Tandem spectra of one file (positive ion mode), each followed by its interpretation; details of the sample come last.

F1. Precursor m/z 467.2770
[55.0550, 7] [C4H7+]
[57.0344, 10] [C3H5O+]
[57.0708, 38] [C4H9+]
[67.0551, 26] [C5H7+]
[69.0707, 8] [C5H9+]
[71.0863, 24] [C5H11+]
[81.0706, 17] [C6H9+]
[83.0862, 10] [C6H11+]
[85.1017, 16] [C6H13+]
[95.0860, 23] [C7H11+]
[97.1017, 6] [C7H13+]
[98.9847, 48] [H4O4P+]
[109.1016, 19] [C8H13+]
[126.0551, 5]
[155.0105, 55] [C3H8O5P+]
[239.2373, 7] [C16H31O+]
[313.2737, 100] [C19H37O3+]
[449.2662, 11] [C22H42O7P+]
Annotation: Best ion formula, uncertain: C22H44O8P+. Class: Glycerophospholipids. Energy setting: 27.5.

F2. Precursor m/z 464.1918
[89.0392, 11] [C7H5+]
[91.0548, 10] [C7H7+]
[107.0497, 7] [C7H7O+]
[117.0337, 33] [C8H5O+]
[145.0284, 68] [C9H5O2+]
[149.0598, 18] [C9H9O2+]
[162.0914, 8] [C10H12NO+]
[163.0392, 6] [C9H7O3+]
[167.0702, 15] [C9H11O3+]
[177.0547, 100] [C10H9O3+]
[179.0708, 10] [C10H11O3+]
[190.0860, 7] [C11H12NO2+]
[201.0547, 67] [C12H9O3+]
[209.0810, 22] [C11H13O4+]
[218.0813, 9] [C12H12NO3+]
[236.0917, 38] [C12H14NO4+]
[303.0499, 56] [C15H11O7+]
[355.1177, 13] [C20H19O6+]
Annotation: Best ion formula, uncertain: C23H30NO9+. Energy setting: 27.5.

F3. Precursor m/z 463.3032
[55.0550, 3]
[67.0551, 11] [C5H7+]
[69.0706, 4] [C5H9+]
[79.0548, 6] [C6H7+]
[81.0706, 11] [C6H9+]
[83.0862, 2]
[91.0549, 3]
[93.0704, 8] [C7H9+]
[95.0860, 3]
[107.0861, 5] [C8H11+]
[121.1011, 3]
[131.0862, 2]
[133.1014, 2]
[149.1328, 3]
[195.1391, 2]
[445.2924, 100] [C25H42NaO5+]
[446.2966, 3]
[463.3030, 88] [C25H44NaO6+ precursor]
Annotation: Likely formula C25H44O6 ([M+Na]+, ion C25H44NaO6+). Energy setting: 27.5.

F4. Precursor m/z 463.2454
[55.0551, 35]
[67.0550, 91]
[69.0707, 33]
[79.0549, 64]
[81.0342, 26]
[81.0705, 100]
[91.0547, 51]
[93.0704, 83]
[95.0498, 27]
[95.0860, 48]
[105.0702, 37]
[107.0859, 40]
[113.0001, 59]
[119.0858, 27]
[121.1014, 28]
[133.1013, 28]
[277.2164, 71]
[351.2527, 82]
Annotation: Fragments with one fitting formula: 133.1013 C10H13+, 121.1014 C9H13+, 119.0858 C9H11+, 107.0859 C8H11+, 105.0702 C8H9+, 95.0860 C7H11+, 93.0704 C7H9+, 91.0547 C7H7+. Possible markers: 91.0547 (benzyl or tropylium). Energy setting: 27.5.

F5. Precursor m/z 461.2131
[72.0816, 13] [C4H10N+]
[79.0550, 10] [C6H7+]
[87.0558, 12] [C3H7N2O+]
[91.0548, 46] [C7H7+]
[93.0704, 37] [C7H9+]
[113.0348, 21] [C4H5N2O2+]
[119.0858, 70] [C9H11+]
[133.0607, 22] [C4H9N2O3+]
[147.0805, 61] [C10H11O+]
[154.0497, 14] [C7H8NO3+]
[165.0910, 10] [C10H13O2+]
[211.1078, 35] [C10H15N2O3+]
[216.1020, 24] [C13H14NO2+]
[220.0968, 30] [C12H14NO3+]
[279.1343, 20] [C14H19N2O4+]
[285.1448, 24] [C13H21N2O5+]
[297.1444, 100] [C14H21N2O5+]
[315.1548, 22] [C14H23N2O6+]
Annotation: Likely formula C20H32N2O10 ([M+H]+, ion C20H33N2O10+). Energy setting: 27.5.

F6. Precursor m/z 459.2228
[55.0551, 12] [C4H7+]
[67.0550, 20] [C5H7+]
[69.0344, 12] [C4H5O+]
[81.0706, 22] [C6H9+]
[83.0497, 11] [C5H7O+]
[85.0291, 15] [C4H5O2+]
[93.0704, 19] [C7H9+]
[95.0860, 35] [C7H11+]
[107.0860, 21] [C8H11+]
[109.1015, 100] [C8H13+]
[119.0858, 36] [C9H11+]
[121.1014, 16] [C9H13+]
[133.1012, 22] [C10H13+]
[135.1169, 87] [C10H15+]
[137.0960, 15] [C9H13O+]
[175.1481, 40] [C13H19+]
[193.1589, 57] [C13H21O+]
[211.1693, 50] [C13H23O2+]
Annotation: [M+H]+ of C22H34O10; a weak lead is CC1=CC(=O)CC(C)(C)C1CCC(C)OC1OC(COC(=O)CC(=O)O)C(O)C(O)C1O or something close to it. Class: Fatty Acyls. Energy setting: 27.5.
Candidates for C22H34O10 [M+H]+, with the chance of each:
  CC1=CC(=O)CC(C)(C)C1CCC(C)OC1OC(COC(=O)CC(=O)O)C(O)C(O)C1O: 67%
  other: 33%

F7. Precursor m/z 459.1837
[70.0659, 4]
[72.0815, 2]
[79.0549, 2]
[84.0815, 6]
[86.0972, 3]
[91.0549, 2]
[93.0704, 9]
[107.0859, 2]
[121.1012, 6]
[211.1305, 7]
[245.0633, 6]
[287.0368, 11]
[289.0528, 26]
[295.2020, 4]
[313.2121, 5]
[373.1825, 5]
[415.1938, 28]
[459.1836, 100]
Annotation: Precursor loses CO2 to 415.1938, C3H2O3 to 373.1825. Fragments with one fitting formula: 121.1012 C9H13+, 107.0859 C8H11+, 93.0704 C7H9+. Energy setting: 27.5.

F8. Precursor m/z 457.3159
[55.0550, 12] [C4H7+]
[67.0550, 15] [C5H7+]
[69.0706, 12] [C5H9+]
[81.0705, 21] [C6H9+]
[93.0704, 20] [C7H9+]
[95.0860, 17] [C7H11+]
[107.0859, 16] [C8H11+]
[109.0652, 11] [C7H9O+]
[111.0444, 26] [C6H7O2+]
[119.0856, 13] [C9H11+]
[121.1015, 12] [C9H13+]
[123.0806, 20] [C8H11O+]
[125.0599, 20] [C7H9O2+]
[137.0597, 20] [C8H9O2+]
[179.1431, 28] [C12H19O+]
[181.1220, 11] [C11H17O2+]
[331.2634, 18] [C22H35O2+]
[423.3104, 100]
Annotation: Best ion formula, uncertain: C25H45O7+. Energy setting: 27.5.

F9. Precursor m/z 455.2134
[60.0453, 5] [C2H6NO+]
[70.0659, 5] [C4H8N+]
[72.0815, 27] [C4H10N+]
[85.0291, 6] [C4H5O2+]
[97.0291, 6] [C5H5O2+]
[98.0603, 5] [C5H8NO+]
[114.1029, 29] [C5H12N3+]
[115.0868, 8] [C5H11N2O+]
[131.1292, 5] [C5H15N4+]
[135.0440, 11] [C8H7O2+]
[145.0283, 9] [C9H5O2+]
[147.0441, 6] [C9H7O2+]
[163.0390, 100] [C9H7O3+]
[233.1283, 13] [C13H17N2O2+]
[234.1126, 9] [C13H16NO3+]
[276.1339, 10] [C14H18N3O3+]
[293.1603, 18]
[455.2133, 83] [C20H31N4O8+ precursor]
Annotation: Likely formula C20H30N4O8 ([M+H]+, ion C20H31N4O8+). Energy setting: 27.5.

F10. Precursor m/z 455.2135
[60.0453, 4] [C2H6NO+]
[72.0815, 20] [C4H10N+]
[85.0291, 6] [C4H5O2+]
[89.1079, 4] [C4H13N2+]
[97.0289, 5] [C5H5O2+]
[97.0764, 4]
[114.1029, 32] [C5H12N3+]
[115.0867, 5] [C5H11N2O+]
[131.1293, 4]
[135.0442, 10] [C8H7O2+]
[144.0653, 4] [C6H10NO3+]
[145.0284, 12] [C9H5O2+]
[163.0390, 100] [C9H7O3+]
[233.1286, 9] [C13H17N2O2+]
[234.1122, 7] [C13H16NO3+]
[276.1342, 10] [C14H18N3O3+]
[293.1604, 20] [C14H21N4O3+]
[455.2134, 85] [C20H31N4O8+ precursor]
Annotation: Likely formula C20H30N4O8 ([M+H]+, ion C20H31N4O8+). Energy setting: 27.5.

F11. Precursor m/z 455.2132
[70.0659, 8] [C4H8N+]
[72.0815, 30] [C4H10N+]
[85.0291, 8] [C4H5O2+]
[97.0288, 7] [C5H5O2+]
[98.0605, 10] [C5H8NO+]
[114.1029, 32] [C5H12N3+]
[115.0868, 8] [C5H11N2O+]
[131.1291, 8] [C5H15N4+]
[135.0443, 9] [C8H7O2+]
[145.0281, 6] [C9H5O2+]
[147.0441, 15] [C9H7O2+]
[157.1084, 10] [C6H13N4O+]
[163.0390, 74] [C9H7O3+]
[233.1289, 9] [C13H17N2O2+]
[234.1124, 8] [C13H16NO3+]
[276.1339, 12] [C14H18N3O3+]
[293.1594, 22] [C13H25O7+]
[455.2135, 100] [C20H31N4O8+ precursor]
Annotation: Likely formula C20H30N4O8 ([M+H]+, ion C20H31N4O8+). Energy setting: 27.5.

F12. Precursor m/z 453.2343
[71.0499, 3]
[72.0816, 6] [C4H10N+]
[85.0290, 4] [C4H5O2+]
[99.0446, 3]
[114.1029, 14] [C5H12N3+]
[115.0869, 5] [C5H11N2O+]
[117.0337, 9] [C8H5O+]
[145.0284, 45] [C9H5O2+]
[149.0597, 3]
[177.0547, 100] [C10H9O3+]
[247.1439, 4] [C14H19N2O2+]
[248.1283, 5] [C14H18NO3+]
[265.1553, 4] [C14H21N2O3+]
[290.1500, 9] [C15H20N3O3+]
[307.1762, 19] [C15H23N4O3+]
[373.1857, 4]
[374.1717, 3]
[453.2344, 54] [C21H33N4O7+ precursor]
Annotation: Likely formula C21H32N4O7 ([M+H]+, ion C21H33N4O7+). Energy setting: 27.5.
Candidates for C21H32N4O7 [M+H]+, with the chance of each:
  COc1cc(C=CC(=O)NCCCCNC(=N)N)ccc1OC1OC(C)C(O)C(O)C1O (in silico): 15%
  other: 85%

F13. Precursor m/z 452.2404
[55.0550, 2]
[56.0502, 2]
[60.0816, 19] [C3H10N+]
[67.0551, 4]
[69.0706, 2]
[71.0737, 6]
[79.0547, 2]
[81.0706, 4]
[86.0970, 52] [C5H12N+]
[91.0547, 3]
[93.0704, 4]
[98.9846, 5] [H4O4P+]
[104.1074, 100] [C5H14NO+]
[107.0859, 2]
[125.0000, 28] [C2H6O4P+]
[184.0733, 93] [C5H15NO4P+]
[434.2290, 5]
[452.2401, 20] [C20H39NO8P+ precursor]
Annotation: Likely formula C20H38NO8P ([M+H]+, ion C20H39NO8P+). Class: Glycerophospholipids. Energy setting: 27.5.

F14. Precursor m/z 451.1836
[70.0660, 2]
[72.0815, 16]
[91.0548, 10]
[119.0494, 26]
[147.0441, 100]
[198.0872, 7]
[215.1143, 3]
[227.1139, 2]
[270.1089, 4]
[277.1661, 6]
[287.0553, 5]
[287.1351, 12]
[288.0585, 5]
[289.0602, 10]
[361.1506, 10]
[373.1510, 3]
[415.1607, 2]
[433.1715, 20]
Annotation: Candidate ion formulas, none certain: C20H27N4O8+ (score 0.10, explains 85%). Energy setting: 27.5.

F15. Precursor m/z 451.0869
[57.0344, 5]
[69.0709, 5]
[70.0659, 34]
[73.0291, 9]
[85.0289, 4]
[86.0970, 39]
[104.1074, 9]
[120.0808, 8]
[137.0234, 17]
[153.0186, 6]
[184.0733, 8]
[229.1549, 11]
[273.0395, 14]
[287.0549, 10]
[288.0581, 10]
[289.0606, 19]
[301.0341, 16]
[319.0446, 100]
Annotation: Precursor loses C5H8O4 to 319.0446. Fragments with one fitting formula: 120.0808 C8H10N+, 104.1074 C5H14NO+, 86.0970 C5H12N+. Energy setting: 27.5.

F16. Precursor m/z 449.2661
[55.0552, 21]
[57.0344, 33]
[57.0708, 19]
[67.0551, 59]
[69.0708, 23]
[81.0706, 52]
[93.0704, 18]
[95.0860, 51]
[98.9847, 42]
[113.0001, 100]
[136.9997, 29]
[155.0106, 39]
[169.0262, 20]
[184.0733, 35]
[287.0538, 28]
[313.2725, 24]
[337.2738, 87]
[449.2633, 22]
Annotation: Fragments with one fitting formula: 95.0860 C7H11+, 93.0704 C7H9+. Energy setting: 27.5.

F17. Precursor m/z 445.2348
[67.0551, 30] [C5H7+]
[79.0549, 32] [C6H7+]
[81.0706, 38] [C6H9+]
[91.0547, 38] [C7H7+]
[93.0704, 61] [C7H9+]
[95.0861, 22] [C7H11+]
[105.0703, 35] [C8H9+]
[107.0859, 25] [C8H11+]
[113.0002, 96] [CH6O4P+]
[119.0858, 39] [C9H11+]
[121.1015, 34] [C9H13+]
[131.0856, 20] [C10H11+]
[133.1014, 26] [C10H13+]
[147.1169, 23] [C11H15+]
[161.1328, 24] [C12H17+]
[241.1953, 43] [C18H25+]
[259.2057, 41] [C18H27O+]
[333.2424, 100] [C21H33O3+]
Annotation: Likely formula C22H37O7P ([M+H]+, ion C22H38O7P+). Energy setting: 27.5.
Candidates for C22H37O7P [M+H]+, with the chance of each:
  CCC=CCC=CCC=CCC=CCCCCC(=O)OCC(O)COP(=O)(O)OC (in silico): 8%
  CCC=CCC=CCC=CCC=CCCCCC(=O)OC(CO)COP(=O)(O)OC (in silico): 3%
  other: 89%

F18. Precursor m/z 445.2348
[67.0550, 27] [C5H7+]
[79.0549, 26] [C6H7+]
[81.0706, 34] [C6H9+]
[91.0546, 42] [C7H7+]
[93.0704, 57] [C7H9+]
[95.0860, 25] [C7H11+]
[105.0703, 39] [C8H9+]
[107.0858, 21] [C8H11+]
[113.0001, 100] [CH6O4P+]
[119.0858, 36] [C9H11+]
[121.1014, 39] [C9H13+]
[131.0857, 28] [C10H11+]
[133.1013, 22] [C10H13+]
[161.1326, 19] [C12H17+]
[169.0262, 18] [C4H10O5P+]
[241.1949, 25] [C18H25+]
[259.2057, 29] [C18H27O+]
[333.2424, 29] [C21H33O3+]
Annotation: Likely formula C22H37O7P ([M+H]+, ion C22H38O7P+). Energy setting: 27.5.
Candidates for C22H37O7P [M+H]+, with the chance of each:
  CCC=CCC=CCC=CCC=CCCCCC(=O)OCC(O)COP(=O)(O)OC (in silico): 8%
  CCC=CCC=CCC=CCC=CCCCCC(=O)OC(CO)COP(=O)(O)OC (in silico): 3%
  other: 89%

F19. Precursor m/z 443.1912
[55.0552, 12] [C4H7+]
[67.0550, 21] [C5H7+]
[69.0342, 12] [C4H5O+]
[79.0550, 20] [C6H7+]
[81.0706, 27] [C6H9+]
[85.0291, 12] [C4H5O2+]
[91.0548, 25] [C7H7+]
[93.0705, 21] [C7H9+]
[95.0497, 16] [C6H7O+]
[105.0703, 18] [C8H9+]
[119.0859, 13] [C9H11+]
[121.1013, 13] [C9H13+]
[131.0856, 13] [C10H11+]
[277.1074, 32] [C15H17O5+]
[287.1297, 12]
[315.1226, 26] [C18H19O5+]
[333.1330, 100] [C18H21O6+]
[425.1811, 19] [C21H29O9+]
Annotation: Likely formula C21H30O10 ([M+H]+, ion C21H31O10+). Energy setting: 27.5.

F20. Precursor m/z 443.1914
[55.0550, 12] [C4H7+]
[67.0551, 16] [C5H7+]
[79.0550, 19] [C6H7+]
[81.0706, 19] [C6H9+]
[91.0547, 24] [C7H7+]
[93.0704, 20] [C7H9+]
[95.0496, 12] [C6H7O+]
[105.0703, 17] [C8H9+]
[131.0853, 12] [C10H11+]
[133.0648, 11] [C9H9O+]
[167.0718, 14]
[177.0552, 14] [C10H9O3+]
[277.1070, 29] [C15H17O5+]
[315.1230, 25] [C18H19O5+]
[333.1330, 100] [C18H21O6+]
[351.1429, 12] [C18H23O7+]
[425.1792, 18]
[443.1864, 11] [C21H31O10+ precursor]
Annotation: Likely formula C21H30O10 ([M+H]+, ion C21H31O10+). Energy setting: 27.5.

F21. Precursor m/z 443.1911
[67.0550, 28] [C5H7+]
[69.0343, 17] [C4H5O+]
[79.0549, 41] [C6H7+]
[81.0341, 16] [C5H5O+]
[81.0704, 31] [C6H9+]
[85.0289, 18] [C4H5O2+]
[91.0547, 38] [C7H7+]
[93.0704, 37] [C7H9+]
[95.0494, 20] [C6H7O+]
[95.0861, 16] [C7H11+]
[97.0290, 16] [C5H5O2+]
[105.0702, 28] [C8H9+]
[129.0700, 18] [C10H9+]
[167.0701, 18] [C9H11O3+]
[277.1059, 15]
[315.1226, 24] [C18H19O5+]
[333.1330, 100] [C18H21O6+]
[425.1801, 26] [C21H29O9+]
Annotation: Likely formula C21H30O10 ([M+H]+, ion C21H31O10+). Energy setting: 27.5.

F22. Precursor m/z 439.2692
[55.0551, 42] [C4H7+]
[67.0551, 92] [C5H7+]
[69.0344, 40] [C4H5O+]
[79.0549, 74] [C6H7+]
[81.0706, 90] [C6H9+]
[85.0291, 49] [C4H5O2+]
[91.0549, 88] [C7H7+]
[93.0704, 100] [C7H9+]
[95.0861, 60] [C7H11+]
[105.0703, 93] [C8H9+]
[107.0858, 59] [C8H11+]
[109.1016, 37] [C8H13+]
[119.0857, 79] [C9H11+]
[121.1015, 58] [C9H13+]
[131.0859, 38] [C10H11+]
[133.1014, 60] [C10H13+]
[147.1169, 60] [C11H15+]
[259.2062, 55] [C18H27O+]
Annotation: Likely formula C24H38O7 ([M+H]+, ion C24H39O7+). Energy setting: 27.5.

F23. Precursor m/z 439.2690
[55.0551, 28] [C4H7+]
[67.0551, 90] [C5H7+]
[69.0707, 36] [C5H9+]
[79.0549, 40] [C6H7+]
[81.0706, 100] [C6H9+]
[83.0862, 21] [C6H11+]
[91.0549, 30] [C7H7+]
[93.0705, 50] [C7H9+]
[95.0861, 81] [C7H11+]
[105.0703, 25] [C8H9+]
[107.0860, 29] [C8H11+]
[109.1016, 35] [C8H13+]
[119.0857, 25] [C9H11+]
[121.1014, 28] [C9H13+]
[123.1173, 19] [C9H15+]
[133.1011, 23] [C10H13+]
[257.1755, 24] [C14H25O4+]
[347.2574, 20] [C22H35O3+]
Annotation: Best ion formula, uncertain: C24H39O7+. Energy setting: 27.5.

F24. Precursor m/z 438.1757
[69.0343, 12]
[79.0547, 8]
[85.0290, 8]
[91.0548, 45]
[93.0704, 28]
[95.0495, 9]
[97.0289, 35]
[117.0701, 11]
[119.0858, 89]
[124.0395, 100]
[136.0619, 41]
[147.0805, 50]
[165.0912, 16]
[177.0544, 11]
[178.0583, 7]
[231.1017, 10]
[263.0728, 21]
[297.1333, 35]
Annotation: Candidate ion formulas, none certain: C21H28NO9+ (score 0.74, explains 79%). Under C21H28NO9+: assigned ions: 297.1333 C15H21O6+, 231.1017 C14H15O3+, 177.0544 C10H9O3+, 165.0912 C10H13O2+, 147.0805 C10H11O+, 119.0858 C9H11+, 117.0701 C9H9+, 97.0289 C5H5O2+, 95.0495 C6H7O+, 93.0704 C7H9+, 91.0548 C7H7+, 85.0290 C4H5O2+, 79.0547 C6H7+, 69.0343 C4H5O+. Energy setting: 27.5.

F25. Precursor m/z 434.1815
[89.0391, 11] [C7H5+]
[91.0548, 13] [C7H7+]
[117.0338, 30] [C8H5O+]
[119.0494, 11] [C8H7O+]
[133.0286, 17] [C8H5O2+]
[137.0598, 16] [C8H9O2+]
[145.0285, 66] [C9H5O2+]
[147.0441, 13] [C9H7O2+]
[149.0599, 16] [C9H9O2+]
[162.0915, 7] [C10H12NO+]
[175.0390, 10] [C10H7O3+]
[177.0547, 100] [C10H9O3+]
[190.0866, 9] [C11H12NO2+]
[201.0547, 39] [C12H9O3+]
[218.0816, 8] [C12H12NO3+]
[236.0917, 33] [C12H14NO4+]
[325.1071, 21] [C19H17O5+]
[355.1173, 11] [C20H19O6+]
Annotation: Best ion formula, uncertain: C22H28NO8+. Energy setting: 27.5.

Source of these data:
Organism listed for the study: Albizia julibrissin
Instrument: Q Exactive
Title: Reference metabolome of Albizia julibrissin, several tissues, redundant spectra removed
